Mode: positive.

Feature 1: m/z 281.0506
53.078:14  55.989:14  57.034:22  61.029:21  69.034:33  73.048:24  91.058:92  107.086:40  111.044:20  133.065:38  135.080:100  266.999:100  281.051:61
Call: Reads as siloxane background ion. A better scan would help confirm this. (p = 0.93). RT 45 s.

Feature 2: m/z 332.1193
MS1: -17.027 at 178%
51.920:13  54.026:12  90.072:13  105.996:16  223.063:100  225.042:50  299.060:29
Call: Reads as siloxane background ion. (p = 0.95). RT 44 s.

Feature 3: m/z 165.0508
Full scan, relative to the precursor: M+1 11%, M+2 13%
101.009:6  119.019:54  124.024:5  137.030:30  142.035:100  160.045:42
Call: Reads as magnesium adduct ion (MgC6H9N2O2+). (p = 0.76). RT 47 s.

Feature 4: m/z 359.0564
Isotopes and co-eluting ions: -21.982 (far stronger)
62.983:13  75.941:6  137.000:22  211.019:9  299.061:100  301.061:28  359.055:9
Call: Reads as siloxane background ion. (p = 0.95). RT 45 s.

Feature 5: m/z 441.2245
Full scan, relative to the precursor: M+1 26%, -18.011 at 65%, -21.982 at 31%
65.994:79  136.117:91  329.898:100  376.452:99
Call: Tentative composition C24H34NaO6+. A better scan would help confirm this. Some main peaks are unassigned, so the spectrum may be mixed. RT 38 s.

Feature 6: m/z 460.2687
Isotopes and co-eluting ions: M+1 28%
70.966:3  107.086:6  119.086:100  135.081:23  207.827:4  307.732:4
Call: Ranked ion formulas (unconfirmed): C26H38NO6+ 0.34. RT 48 s.

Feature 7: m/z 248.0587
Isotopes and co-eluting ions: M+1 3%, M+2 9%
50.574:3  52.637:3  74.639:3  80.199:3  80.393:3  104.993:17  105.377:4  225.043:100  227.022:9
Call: Reads as siloxane background ion. (p = 0.95). RT 44 s.

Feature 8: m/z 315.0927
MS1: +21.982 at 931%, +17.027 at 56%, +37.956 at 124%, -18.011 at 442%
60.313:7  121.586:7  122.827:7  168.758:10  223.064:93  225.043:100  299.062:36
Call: Reads as siloxane background ion. (p = 0.95). RT 44 s.

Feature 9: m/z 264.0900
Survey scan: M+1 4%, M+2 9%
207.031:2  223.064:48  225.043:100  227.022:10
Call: Reads as siloxane background ion. (p = 0.95). RT 45 s.

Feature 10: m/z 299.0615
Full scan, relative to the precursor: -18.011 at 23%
74.003:4  135.003:9  175.950:4  281.053:6  283.030:7[C11H12N2O3PS+ (loss of CH4)]  289.096:4  299.062:100[C12H16N2O3PS+ precursor]
Call: Tentative composition C12H16N2O3PS+. (p = 0.53). RT 36 s.
Candidates for C12H15N2O3PS [M+H]+, with the chance of each: CCCc1sc(N)nc1-c1cccc(P(=O)(O)O)c1: 0.12; something else: 0.88

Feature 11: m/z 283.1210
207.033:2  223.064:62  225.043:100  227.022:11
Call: Reads as siloxane background ion. (p = 0.95). RT 43 s.

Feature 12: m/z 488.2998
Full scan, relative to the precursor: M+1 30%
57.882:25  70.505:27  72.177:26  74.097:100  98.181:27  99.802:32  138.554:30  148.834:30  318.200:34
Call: Tentative composition C28H42NO6+. Some main peaks are unassigned, so the spectrum may be mixed. RT 49 s.

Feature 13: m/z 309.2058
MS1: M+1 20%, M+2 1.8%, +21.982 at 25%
67.091:13  85.029:59[C4H5O2+]  115.039:100[C5H7O3+]  144.928:23  151.857:16  162.081:15  165.056:14[C9H9O3+]  175.112:17[C12H15O+]  180.027:15  203.108:18  221.117:69[C13H17O3+ (loss of C5H12O)]  231.797:14  254.768:17
Call: Tentative composition C18H29O4+. (p = 0.75). RT 41 s.

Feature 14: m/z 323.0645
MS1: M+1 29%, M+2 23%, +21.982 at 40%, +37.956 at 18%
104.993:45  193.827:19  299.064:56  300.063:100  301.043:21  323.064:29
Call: Reads as siloxane background ion. A better scan would help confirm this. (p = 0.93). RT 43 s.

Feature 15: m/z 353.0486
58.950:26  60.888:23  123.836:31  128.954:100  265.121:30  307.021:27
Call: Reads as inorganic or metal-containing ion. (p = 0.65). RT 44 s.

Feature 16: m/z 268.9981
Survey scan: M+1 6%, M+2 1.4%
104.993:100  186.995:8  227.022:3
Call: Reads as salt cluster ion (C6H9O6Na4+). A better scan would help confirm this. (p = 0.95). RT 46 s.

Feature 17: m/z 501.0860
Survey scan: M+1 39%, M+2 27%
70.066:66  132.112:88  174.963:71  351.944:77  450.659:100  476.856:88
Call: Tentative composition C23H21F3KN2O3S+. Another ion of the same compound would help confirm this. Some main peaks are unassigned, so the spectrum may be mixed. RT 35 s.

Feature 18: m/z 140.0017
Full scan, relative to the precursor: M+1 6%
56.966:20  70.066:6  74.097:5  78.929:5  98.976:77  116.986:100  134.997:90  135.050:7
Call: Reads as inorganic or metal-containing ion. (p = 0.80). RT 49 s.

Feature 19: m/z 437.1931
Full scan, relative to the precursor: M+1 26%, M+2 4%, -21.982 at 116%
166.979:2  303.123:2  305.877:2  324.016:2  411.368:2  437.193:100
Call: Composition C24H30NaO6+; not identified further. A better scan would help confirm this. RT 36 s.

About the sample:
Organism or sample type: Homo sapiens
Acquired on: Thermo Scientific Q Exactive Orbitrap
Material: cerebrospinal fluid
Method: lipidomics positive mode
Clinical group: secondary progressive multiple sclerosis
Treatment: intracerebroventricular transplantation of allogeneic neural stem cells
Time: run-in start (before transplantation)
Sample: time group: START
Project: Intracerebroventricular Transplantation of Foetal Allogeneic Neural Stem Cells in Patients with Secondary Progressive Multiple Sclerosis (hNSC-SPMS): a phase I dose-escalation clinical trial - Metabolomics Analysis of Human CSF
